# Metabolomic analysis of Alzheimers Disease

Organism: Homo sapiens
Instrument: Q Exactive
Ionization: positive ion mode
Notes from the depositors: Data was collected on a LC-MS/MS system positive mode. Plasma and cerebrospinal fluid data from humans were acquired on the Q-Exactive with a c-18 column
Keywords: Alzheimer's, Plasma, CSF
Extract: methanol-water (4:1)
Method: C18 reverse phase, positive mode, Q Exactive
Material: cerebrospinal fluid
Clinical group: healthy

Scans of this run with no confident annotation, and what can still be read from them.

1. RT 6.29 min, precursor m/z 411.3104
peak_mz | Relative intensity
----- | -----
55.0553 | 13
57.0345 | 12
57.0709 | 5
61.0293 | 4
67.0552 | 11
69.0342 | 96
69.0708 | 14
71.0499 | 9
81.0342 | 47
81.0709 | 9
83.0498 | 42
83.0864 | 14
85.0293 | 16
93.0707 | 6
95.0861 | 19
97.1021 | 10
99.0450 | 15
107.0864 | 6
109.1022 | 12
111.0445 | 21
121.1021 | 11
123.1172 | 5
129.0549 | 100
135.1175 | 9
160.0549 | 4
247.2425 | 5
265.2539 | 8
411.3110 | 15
Tentatively Sorbitan monooleate, CCCCCCCCC=CCCCCCCCC(=O)OCC(O)C1OCC(O)C1O or a related isomer (C24H44O6, [M+H-H2O]+). Confidence 0.52.
Possible structures (probability): Sorbitan monooleate, CCCCCCCCC=CCCCCCCCC(=O)OCC(O)C1OCC(O)C1O as [M+H-H2O]+ 0.42 | CCCCCCCCC=CCCCCCCCC(=O)OC1COC2C(O)COC12 as [M+H]+ 0.22 | CCCCCCCCC=CCCCCCCCC(=O)OC(CO)C1OCC(O)C1O as [M+H-H2O]+ 0.05 | other 0.31

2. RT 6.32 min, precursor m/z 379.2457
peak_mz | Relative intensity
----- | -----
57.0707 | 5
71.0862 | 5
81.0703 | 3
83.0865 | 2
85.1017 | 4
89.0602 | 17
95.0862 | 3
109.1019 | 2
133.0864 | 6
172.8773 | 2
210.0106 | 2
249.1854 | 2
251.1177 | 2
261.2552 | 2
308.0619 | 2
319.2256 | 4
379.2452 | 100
Losses from the precursor: C2H4O2 to 319.2256. Best ion formula, uncertain: C20H36NaO5+. Another ion of the same compound would help confirm this. Confidence 0.71.

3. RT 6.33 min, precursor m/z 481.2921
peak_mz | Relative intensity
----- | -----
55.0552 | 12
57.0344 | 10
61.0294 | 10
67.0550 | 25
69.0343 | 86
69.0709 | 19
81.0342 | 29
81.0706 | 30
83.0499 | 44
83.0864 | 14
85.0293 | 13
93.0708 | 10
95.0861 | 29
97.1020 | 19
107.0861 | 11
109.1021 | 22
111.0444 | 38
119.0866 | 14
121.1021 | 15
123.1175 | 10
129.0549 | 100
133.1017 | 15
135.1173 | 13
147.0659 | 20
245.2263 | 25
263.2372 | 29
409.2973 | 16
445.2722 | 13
Losses from the precursor: 2 H2O to 445.2722. By mass alone: 129.0549 C6H9O3+, 83.0499 C5H7O+, 69.0343 C4H5O+. Tentative formulas, best first: C23H46O8P+, score 0.49.

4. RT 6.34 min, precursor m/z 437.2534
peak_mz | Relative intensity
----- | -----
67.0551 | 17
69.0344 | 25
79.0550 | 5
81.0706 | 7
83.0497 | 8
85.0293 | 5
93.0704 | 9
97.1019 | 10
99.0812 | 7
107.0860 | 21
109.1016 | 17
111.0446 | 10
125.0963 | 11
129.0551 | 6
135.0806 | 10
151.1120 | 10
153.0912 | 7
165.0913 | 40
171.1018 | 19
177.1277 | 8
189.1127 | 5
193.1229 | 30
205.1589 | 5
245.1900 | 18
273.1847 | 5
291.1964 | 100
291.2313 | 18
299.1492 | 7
Losses from the precursor: C6H10O4 to 291.1964. Main product ions: 291.1964 C18H27O3+, 165.0913 C10H13O2+. Best ion formula, uncertain: C24H37O7+. Confidence 0.53.

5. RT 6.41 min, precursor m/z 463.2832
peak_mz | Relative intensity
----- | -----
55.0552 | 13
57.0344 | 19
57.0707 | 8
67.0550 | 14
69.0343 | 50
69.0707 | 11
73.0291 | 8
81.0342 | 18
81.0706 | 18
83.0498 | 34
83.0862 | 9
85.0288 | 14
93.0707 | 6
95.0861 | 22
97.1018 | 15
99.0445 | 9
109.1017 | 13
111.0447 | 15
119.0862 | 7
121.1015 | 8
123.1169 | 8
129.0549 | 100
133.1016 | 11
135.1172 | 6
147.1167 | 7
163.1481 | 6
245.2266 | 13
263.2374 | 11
By mass alone: 129.0549 C6H9O3+, 83.0498 C5H7O+, 69.0343 C4H5O+. Tentative formulas, best first: C30H39O4+, score 0.57; C23H44O7P+, score 0.30.

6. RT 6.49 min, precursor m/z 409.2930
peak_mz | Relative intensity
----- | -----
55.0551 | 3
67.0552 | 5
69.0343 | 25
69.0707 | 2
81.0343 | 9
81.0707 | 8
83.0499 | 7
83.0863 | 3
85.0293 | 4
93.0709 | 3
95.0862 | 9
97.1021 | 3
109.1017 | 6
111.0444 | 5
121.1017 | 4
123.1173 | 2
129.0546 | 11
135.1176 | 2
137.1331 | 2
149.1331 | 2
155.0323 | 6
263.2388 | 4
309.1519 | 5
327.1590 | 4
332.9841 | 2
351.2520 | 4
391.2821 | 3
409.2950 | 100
By mass alone: 95.0862 C7H11+, 81.0343 C5H5O+, 69.0343 C4H5O+.

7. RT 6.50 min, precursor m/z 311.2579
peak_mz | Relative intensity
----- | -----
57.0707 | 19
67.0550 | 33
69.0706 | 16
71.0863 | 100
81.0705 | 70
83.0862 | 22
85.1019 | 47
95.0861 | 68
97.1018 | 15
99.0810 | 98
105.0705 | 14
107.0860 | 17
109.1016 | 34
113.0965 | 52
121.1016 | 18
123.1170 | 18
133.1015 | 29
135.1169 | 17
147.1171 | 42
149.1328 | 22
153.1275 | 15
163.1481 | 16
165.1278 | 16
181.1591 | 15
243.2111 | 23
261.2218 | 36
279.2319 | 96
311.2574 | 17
Losses from the precursor: CH4O to 279.2319. Tentatively the lipid FA 18:2;O methyl ester (C19H34O3, [M+H]+). Confidence 0.65.

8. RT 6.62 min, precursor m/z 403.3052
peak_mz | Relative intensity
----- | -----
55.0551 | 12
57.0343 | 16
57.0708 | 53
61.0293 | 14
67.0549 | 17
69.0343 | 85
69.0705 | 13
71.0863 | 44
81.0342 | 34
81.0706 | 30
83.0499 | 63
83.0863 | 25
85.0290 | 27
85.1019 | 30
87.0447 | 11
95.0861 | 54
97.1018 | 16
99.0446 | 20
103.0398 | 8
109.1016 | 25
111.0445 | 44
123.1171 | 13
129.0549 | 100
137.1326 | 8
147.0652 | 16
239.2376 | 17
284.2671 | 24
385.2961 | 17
Losses from the precursor: H2O to 385.2961. Tentatively Span 40, CCCCCCCCCCCCCCCC(=O)OCC(O)C1OCC(O)C1O or a related isomer (C22H42O6, [M+H]+). Class: Fatty Acyls. Confidence 0.66.
Possible structures (probability): Span 40, CCCCCCCCCCCCCCCC(=O)OCC(O)C1OCC(O)C1O as [M+H]+ 0.66 | CCCCCCCCCCCCCCCC(=O)OC(C(O)CO)C(O)C(O)CO as [M+H-H2O]+ 0.07 | CCCCCCCCCCCCCCCC(=O)OC(CO)C(O)C(O)C(O)CO as [M+H-H2O]+ 0.06 | 2,3,4,5,6-pentahydroxyhexyl hexadecanoate, CCCCCCCCCCCCCCCC(=O)OCC(O)C(O)C(O)C(O)CO as [M+H-H2O]+ 0.05 | CCCCCCCCCCCCCCCC(=O)OC(CO)C1OCC(O)C1O as [M+H]+ 0.04 | other 0.12

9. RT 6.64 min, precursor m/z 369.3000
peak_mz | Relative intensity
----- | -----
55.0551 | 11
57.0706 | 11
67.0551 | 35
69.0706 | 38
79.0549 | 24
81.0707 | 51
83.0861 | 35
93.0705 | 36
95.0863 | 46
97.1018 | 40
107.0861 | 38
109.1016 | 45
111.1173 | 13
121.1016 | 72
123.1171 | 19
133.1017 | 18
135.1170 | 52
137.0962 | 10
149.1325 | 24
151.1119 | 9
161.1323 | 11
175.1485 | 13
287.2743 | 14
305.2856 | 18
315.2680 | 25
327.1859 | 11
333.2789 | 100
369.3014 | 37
Losses from the precursor: CH2O2 + H2O to 305.2856. Fragment formulas: 135.1170 C10H15+, 109.1016 C8H13+, 97.1018 C7H13+, 95.0863 C7H11+, 81.0707 C6H9+, 69.0706 C5H9+. Composition C22H41O4+; not identified further. Confidence 1.00.

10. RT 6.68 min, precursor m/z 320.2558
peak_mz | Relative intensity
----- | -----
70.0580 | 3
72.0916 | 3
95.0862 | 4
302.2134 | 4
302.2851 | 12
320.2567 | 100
Composition C18H35NNaO2+; not identified further. Another ion of the same compound would help confirm this.

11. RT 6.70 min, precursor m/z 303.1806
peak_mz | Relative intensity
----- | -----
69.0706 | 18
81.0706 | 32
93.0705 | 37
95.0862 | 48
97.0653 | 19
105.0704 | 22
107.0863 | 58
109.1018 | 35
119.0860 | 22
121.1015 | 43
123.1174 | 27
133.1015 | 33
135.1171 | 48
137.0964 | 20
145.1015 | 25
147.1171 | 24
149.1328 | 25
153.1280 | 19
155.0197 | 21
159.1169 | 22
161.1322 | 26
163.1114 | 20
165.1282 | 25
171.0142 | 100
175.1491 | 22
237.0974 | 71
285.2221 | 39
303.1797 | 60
By mass alone: 135.1171 C10H15+, 107.0863 C8H11+, 95.0862 C7H11+.

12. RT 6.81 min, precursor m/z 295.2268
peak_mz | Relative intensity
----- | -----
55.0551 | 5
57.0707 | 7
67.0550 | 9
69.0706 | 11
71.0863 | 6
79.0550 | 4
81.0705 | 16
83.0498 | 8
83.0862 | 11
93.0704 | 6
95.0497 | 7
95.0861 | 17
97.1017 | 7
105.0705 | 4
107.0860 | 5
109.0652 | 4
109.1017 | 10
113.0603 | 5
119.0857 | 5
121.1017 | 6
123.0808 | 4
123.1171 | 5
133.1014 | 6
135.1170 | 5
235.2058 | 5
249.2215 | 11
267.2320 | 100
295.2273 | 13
Losses from the precursor: CO to 267.2320, CH2O2 to 249.2215. Composition C18H31O3+; not identified further.

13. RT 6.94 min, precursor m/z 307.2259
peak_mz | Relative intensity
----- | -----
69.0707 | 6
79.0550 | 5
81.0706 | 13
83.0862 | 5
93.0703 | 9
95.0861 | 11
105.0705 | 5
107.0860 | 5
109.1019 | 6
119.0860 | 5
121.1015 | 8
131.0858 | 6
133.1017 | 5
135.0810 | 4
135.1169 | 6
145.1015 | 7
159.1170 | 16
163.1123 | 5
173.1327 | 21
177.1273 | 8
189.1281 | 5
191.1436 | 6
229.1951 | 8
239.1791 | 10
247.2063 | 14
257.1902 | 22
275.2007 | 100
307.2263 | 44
Losses from the precursor: CH4O to 275.2007, C2H4O2 to 247.2063. Composition C19H31O3+; not identified further.

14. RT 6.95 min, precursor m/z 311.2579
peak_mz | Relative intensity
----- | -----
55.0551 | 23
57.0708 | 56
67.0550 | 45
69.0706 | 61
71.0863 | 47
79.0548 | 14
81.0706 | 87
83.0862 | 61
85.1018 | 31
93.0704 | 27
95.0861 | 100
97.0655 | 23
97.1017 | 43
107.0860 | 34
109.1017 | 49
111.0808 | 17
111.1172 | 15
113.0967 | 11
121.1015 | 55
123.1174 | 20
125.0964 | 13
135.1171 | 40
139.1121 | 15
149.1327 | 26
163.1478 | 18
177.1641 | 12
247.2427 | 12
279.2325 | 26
Losses from the precursor: CH4O to 279.2325, CH2O2 + H2O to 247.2427. Main product ions: 95.0861 C7H11+, 81.0706 C6H9+, 69.0706 C5H9+. Tentatively the lipid MG 16:1 (C19H36O4, [M+H-H2O]+). Confidence 0.52.

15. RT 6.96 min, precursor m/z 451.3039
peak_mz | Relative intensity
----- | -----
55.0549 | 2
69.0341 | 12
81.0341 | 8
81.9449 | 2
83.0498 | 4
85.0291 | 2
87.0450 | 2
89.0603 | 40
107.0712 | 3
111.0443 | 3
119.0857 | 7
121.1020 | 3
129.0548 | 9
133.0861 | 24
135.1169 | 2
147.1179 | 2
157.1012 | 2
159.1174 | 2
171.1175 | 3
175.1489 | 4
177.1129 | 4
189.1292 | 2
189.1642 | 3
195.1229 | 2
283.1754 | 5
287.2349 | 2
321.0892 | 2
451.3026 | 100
By mass alone: 133.0861 C6H13O3+, 89.0603 C4H9O2+, 69.0341 C4H5O+. Tentative formulas, best first: C26H43O6+, score 0.25.
